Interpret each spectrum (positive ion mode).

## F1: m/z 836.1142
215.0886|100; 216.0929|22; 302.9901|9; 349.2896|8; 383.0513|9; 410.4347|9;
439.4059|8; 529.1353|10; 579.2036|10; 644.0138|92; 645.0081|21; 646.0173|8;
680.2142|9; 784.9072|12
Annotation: Best ion formula, uncertain: C24H37N7O18P3S+. Confidence 0.66. Retention 0.6 min.
Possible structures for C24H38N7O19P3S [M+H-H2O]+ (probability): Malonyl-CoA, CC(C)(COP(=O)(O)OP(=O)(O)OCC1OC(n2cnc3c(N)ncnc32)C(O)C1OP(=O)(O)O)C(O)C(=O)NCCC(=O)NCCSC(=O)CC(=O)O (10%) | not listed (90%)

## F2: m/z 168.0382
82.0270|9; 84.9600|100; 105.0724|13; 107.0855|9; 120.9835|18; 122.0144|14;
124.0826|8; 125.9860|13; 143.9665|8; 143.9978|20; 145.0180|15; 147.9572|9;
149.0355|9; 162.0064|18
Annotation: No confident formula. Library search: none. Retention 1.1 min.

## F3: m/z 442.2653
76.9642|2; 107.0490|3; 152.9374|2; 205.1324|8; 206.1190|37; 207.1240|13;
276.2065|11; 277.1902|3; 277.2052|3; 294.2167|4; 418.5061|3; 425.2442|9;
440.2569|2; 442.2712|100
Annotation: Candidate ion formulas, none certain: C19H40NO10+ (58% of fragment height). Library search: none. Retention 2.6 min.

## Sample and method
Organism or sample type: Homo sapiens
Mass spectrometer: impact
Preparation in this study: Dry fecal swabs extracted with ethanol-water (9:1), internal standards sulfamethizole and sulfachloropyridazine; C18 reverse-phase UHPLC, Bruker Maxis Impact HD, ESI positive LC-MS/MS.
Sample metadata: time: day 2; method: C18 reverse phase, ESI positive, Maxis Impact HD; material: feces; clinical group: healthy; extract: ethanol-water (9:1)
Title: Malawi Legume Study
Accession: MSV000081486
